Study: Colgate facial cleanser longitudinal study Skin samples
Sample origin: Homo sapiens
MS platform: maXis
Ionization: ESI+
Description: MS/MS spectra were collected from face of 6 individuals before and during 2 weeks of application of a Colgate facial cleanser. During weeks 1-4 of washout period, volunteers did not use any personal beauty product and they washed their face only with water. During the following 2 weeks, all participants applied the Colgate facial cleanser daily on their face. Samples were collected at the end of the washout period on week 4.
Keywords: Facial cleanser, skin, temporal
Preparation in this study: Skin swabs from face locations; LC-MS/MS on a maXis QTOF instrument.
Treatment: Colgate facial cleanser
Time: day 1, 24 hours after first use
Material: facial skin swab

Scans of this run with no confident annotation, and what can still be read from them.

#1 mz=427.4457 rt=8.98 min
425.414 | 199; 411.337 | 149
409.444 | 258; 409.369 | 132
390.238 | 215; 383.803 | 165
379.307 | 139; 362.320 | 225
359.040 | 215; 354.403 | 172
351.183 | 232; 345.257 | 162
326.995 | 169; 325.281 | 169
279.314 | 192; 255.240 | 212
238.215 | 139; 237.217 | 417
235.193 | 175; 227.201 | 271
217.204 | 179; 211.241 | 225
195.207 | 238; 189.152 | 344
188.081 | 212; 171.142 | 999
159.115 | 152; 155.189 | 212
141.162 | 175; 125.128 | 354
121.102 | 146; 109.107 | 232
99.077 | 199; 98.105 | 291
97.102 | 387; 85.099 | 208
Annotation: Small ions: 121.102 C9H13+, 97.102 C7H13+.

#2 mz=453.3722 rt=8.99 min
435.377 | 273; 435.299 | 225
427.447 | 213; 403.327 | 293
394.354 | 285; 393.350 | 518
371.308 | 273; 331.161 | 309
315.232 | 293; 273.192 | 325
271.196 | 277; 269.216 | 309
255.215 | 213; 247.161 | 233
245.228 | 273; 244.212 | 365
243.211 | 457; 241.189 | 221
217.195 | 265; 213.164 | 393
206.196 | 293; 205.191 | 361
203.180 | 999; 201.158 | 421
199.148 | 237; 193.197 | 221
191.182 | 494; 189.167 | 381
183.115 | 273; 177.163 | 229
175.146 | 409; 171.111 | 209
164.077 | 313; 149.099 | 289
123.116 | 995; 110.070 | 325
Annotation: Precursor loses C2H4O2 to 393.350.

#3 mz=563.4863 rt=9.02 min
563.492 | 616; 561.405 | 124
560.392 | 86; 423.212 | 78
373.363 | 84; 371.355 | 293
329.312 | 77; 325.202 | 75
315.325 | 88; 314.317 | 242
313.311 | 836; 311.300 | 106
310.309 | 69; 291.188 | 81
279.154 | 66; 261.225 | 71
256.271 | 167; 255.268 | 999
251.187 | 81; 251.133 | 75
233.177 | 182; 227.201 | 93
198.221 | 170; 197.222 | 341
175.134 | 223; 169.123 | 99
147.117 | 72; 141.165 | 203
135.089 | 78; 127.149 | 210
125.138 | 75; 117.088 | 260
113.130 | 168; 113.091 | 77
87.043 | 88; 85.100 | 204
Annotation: Ion C32H67O7+, likely [M+H]+ of C32H66O7; structure open. Likely class: Organooxygen compounds. Estimated probability 0.89.
Candidates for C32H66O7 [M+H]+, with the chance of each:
CCCCCCCCCCCCCCOCC(C)OCC(C)OCC(C)OCC(C)OCC(C)OCC(C)O (in silico) 16%
other 84%
Peak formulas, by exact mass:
85.100 = C6H13+
87.043 = C4H7O2+
127.149 = C9H19+
147.117 = C11H15+
169.123 = C10H17O2+
175.134 = C9H19O3+
227.201 = C14H27O2+
233.177 = C12H25O4+
251.187 = C12H27O5+
255.268 = C17H35O+
313.311 = C20H41O2+
315.325 = C20H43O2+
371.355 = C23H47O3+
563.492 = C32H67O7+ (precursor)

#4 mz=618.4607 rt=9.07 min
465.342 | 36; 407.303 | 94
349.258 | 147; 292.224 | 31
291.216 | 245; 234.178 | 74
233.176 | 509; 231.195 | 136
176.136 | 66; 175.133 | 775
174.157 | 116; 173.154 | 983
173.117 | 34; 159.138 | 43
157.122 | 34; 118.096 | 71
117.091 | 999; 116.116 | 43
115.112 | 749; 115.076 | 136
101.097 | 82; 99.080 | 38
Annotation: Ranked ion formulas (unconfirmed): C33H64NO9+, score 0.09.

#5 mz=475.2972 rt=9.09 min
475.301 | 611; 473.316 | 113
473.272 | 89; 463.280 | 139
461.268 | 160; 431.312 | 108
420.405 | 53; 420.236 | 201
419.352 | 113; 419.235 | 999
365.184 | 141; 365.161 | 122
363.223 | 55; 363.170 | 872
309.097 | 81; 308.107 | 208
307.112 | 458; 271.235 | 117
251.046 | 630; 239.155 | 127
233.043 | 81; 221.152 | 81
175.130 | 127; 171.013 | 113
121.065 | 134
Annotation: Tentatively bis(2,4-ditert-butylphenyl) hydrogen phosphate, CC(C)(C)c1ccc(OP(=O)(O)Oc2ccc(C(C)(C)C)cc2C(C)(C)C)c(C(C)(C)C)c1 (C28H43O4P, [M+H]+). A better scan would help confirm this. Estimated probability 0.53.
Candidates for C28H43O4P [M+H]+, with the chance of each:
bis(2,4-ditert-butylphenyl) hydrogen phosphate, CC(C)(C)c1ccc(OP(=O)(O)Oc2ccc(C(C)(C)C)cc2C(C)(C)C)c(C(C)(C)C)c1 53%
bis(3,5-ditert-butylphenyl) hydrogen phosphate, CC(C)(C)c1cc(OP(=O)(O)Oc2cc(C(C)(C)C)cc(C(C)(C)C)c2)cc(C(C)(C)C)c1 3%
other 44%
Peak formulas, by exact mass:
121.065 = C8H9O+
251.046 = C12H12O4P+
363.170 = C20H28O4P+
419.235 = C24H36O4P+ (loss of C4H8)
475.301 = C28H44O4P+ (precursor)

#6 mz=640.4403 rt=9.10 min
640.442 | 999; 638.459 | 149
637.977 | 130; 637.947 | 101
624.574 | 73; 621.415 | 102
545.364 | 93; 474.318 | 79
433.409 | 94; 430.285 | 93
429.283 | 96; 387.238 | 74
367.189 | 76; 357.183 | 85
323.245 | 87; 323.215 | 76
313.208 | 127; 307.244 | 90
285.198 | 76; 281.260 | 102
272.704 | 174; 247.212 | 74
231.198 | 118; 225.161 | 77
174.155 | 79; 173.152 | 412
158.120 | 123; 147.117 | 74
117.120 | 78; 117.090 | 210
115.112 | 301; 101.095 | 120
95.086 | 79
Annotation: Small ions: 147.117 C11H15+, 95.086 C7H11+.

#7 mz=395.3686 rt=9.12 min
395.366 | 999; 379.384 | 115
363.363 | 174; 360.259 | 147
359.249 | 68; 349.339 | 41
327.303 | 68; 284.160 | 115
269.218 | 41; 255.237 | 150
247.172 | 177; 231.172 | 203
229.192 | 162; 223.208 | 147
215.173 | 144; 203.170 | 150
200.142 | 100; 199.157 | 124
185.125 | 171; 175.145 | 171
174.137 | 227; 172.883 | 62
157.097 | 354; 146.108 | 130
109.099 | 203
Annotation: Ion formula probably C29H47+. A better scan would help confirm this. Much of the strong signal is not assigned to this ion.

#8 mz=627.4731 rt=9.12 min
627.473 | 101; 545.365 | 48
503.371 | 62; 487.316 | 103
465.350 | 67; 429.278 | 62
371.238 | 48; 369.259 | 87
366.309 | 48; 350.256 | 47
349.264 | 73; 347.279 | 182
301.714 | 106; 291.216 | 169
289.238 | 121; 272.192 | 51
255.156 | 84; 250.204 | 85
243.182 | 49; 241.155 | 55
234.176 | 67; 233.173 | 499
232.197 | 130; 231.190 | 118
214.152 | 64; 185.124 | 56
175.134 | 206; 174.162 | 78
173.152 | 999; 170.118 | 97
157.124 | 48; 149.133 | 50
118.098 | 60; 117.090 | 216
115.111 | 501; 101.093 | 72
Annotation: Small ions: 149.133 C11H17+, 118.098 C4H12N3O+.

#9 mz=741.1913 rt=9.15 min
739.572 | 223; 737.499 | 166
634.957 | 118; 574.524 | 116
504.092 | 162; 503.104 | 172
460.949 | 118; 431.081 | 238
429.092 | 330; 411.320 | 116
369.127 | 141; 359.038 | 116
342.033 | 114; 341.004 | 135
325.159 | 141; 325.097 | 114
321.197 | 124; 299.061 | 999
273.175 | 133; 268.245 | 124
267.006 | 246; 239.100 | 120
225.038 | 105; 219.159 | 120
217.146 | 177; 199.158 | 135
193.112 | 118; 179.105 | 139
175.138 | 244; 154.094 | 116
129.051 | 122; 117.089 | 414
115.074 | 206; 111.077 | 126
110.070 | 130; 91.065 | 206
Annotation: Reads as siloxane background ion. A better scan would help confirm this. Estimated probability 0.93.

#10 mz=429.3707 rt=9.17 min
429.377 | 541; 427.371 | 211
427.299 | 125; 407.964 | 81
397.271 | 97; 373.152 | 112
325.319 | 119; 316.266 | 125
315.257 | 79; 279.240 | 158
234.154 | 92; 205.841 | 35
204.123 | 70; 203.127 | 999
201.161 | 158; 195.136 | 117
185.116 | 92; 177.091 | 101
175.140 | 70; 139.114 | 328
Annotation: Ion formula probably C29H49O2+. A better scan would help confirm this. Much of the strong signal is not assigned to this ion.

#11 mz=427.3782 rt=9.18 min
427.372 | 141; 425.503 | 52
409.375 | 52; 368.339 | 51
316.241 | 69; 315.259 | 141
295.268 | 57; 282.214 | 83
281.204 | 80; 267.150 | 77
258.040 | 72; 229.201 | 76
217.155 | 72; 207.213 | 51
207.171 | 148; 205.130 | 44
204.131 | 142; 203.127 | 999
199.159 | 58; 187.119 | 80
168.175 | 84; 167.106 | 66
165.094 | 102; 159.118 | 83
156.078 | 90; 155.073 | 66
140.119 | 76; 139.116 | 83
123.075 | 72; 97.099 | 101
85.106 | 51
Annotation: Ion C26H51O4+, likely [M+H]+ of C26H50O4; structure open. Likely class: Fatty Acyls. Estimated probability 0.74.
Candidates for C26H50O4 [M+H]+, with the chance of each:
Dioctyl sebacate, CCCCCCCCOC(=O)CCCCCCCCC(=O)OCCCCCCCC 29%
dioctan-2-yl decanedioate, CCCCCCC(C)OC(=O)CCCCCCCCC(=O)OC(C)CCCCCC 3%
other 68%
Peak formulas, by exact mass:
167.106 = C10H15O2+
203.127 = C10H19O4+

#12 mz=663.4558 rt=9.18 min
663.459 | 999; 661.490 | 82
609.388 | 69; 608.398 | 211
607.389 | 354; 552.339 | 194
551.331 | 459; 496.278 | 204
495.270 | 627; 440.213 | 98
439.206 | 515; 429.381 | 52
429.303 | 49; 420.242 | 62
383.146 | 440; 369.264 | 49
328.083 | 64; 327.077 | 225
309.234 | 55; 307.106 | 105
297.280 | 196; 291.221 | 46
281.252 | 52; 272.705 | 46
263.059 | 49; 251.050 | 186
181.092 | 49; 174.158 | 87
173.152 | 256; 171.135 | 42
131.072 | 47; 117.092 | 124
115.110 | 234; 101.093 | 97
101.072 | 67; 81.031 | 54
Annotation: Tentatively Tris(2,4-di-tert-butylphenyl)phosphate, CC(C)(C)c1ccc(OP(=O)(Oc2ccc(C(C)(C)C)cc2C(C)(C)C)Oc2ccc(C(C)(C)C)cc2C(C)(C)C)c(C(C)(C)C)c1 (C42H63O4P, [M+H]+). Estimated probability 0.50.
Candidates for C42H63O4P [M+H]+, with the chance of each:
Tris(2,4-di-tert-butylphenyl)phosphate, CC(C)(C)c1ccc(OP(=O)(Oc2ccc(C(C)(C)C)cc2C(C)(C)C)Oc2ccc(C(C)(C)C)cc2C(C)(C)C)c(C(C)(C)C)c1 50%
tris(3,5-ditert-butylphenyl) phosphate, CC(C)(C)c1cc(OP(=O)(Oc2cc(C(C)(C)C)cc(C(C)(C)C)c2)Oc2cc(C(C)(C)C)cc(C(C)(C)C)c2)cc(C(C)(C)C)c1 5%
tris(3,4-ditert-butylphenyl) phosphate, CC(C)(C)c1ccc(OP(=O)(Oc2ccc(C(C)(C)C)c(C(C)(C)C)c2)Oc2ccc(C(C)(C)C)c(C(C)(C)C)c2)cc1C(C)(C)C 4%
other 41%
Peak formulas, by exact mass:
115.110 = C7H15O+
327.077 = C18H16O4P+
439.206 = C26H32O4P+
551.331 = C34H48O4P+
607.389 = C38H56O4P+ (loss of C4H8)
663.459 = C42H64O4P+ (precursor)

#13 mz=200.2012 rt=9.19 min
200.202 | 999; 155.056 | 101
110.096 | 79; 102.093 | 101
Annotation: Ion formula probably C12H26NO+.

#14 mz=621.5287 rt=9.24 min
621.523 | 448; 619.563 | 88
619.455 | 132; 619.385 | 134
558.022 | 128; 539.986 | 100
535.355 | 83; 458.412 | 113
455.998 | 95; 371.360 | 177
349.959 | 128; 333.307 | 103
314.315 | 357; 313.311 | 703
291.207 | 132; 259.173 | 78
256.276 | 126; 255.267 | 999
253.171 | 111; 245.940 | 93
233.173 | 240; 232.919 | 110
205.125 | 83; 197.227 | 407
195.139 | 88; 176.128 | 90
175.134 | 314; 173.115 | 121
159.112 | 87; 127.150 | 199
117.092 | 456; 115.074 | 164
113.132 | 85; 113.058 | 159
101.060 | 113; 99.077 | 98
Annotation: Ion C35H73O8+, likely [M+H]+ of C35H72O8; structure open. Likely class: Organooxygen compounds. A better scan would help confirm this. Estimated probability 0.85.
Candidates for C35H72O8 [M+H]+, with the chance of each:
CCCCCCCCCCCCCCOCC(C)OCC(C)OCC(C)OCC(C)OCC(C)OCC(C)OCC(C)O (in silico) 12%
other 88%
Peak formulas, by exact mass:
101.060 = C5H9O2+
113.058 = C6H9O2+
113.132 = C8H17+
117.092 = C6H13O2+
175.134 = C9H19O3+
195.139 = C12H19O2+
197.227 = C14H29+
255.267 = C17H35O+
313.311 = C20H41O2+
621.523 = C35H73O8+ (precursor)

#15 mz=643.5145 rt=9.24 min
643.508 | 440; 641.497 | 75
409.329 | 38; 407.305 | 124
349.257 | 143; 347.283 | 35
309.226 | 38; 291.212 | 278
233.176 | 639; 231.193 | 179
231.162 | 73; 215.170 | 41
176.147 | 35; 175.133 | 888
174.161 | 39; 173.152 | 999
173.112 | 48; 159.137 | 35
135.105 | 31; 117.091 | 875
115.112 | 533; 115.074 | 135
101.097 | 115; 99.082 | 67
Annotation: Small ions: 115.112 C7H15O+, 101.097 C6H13O+.
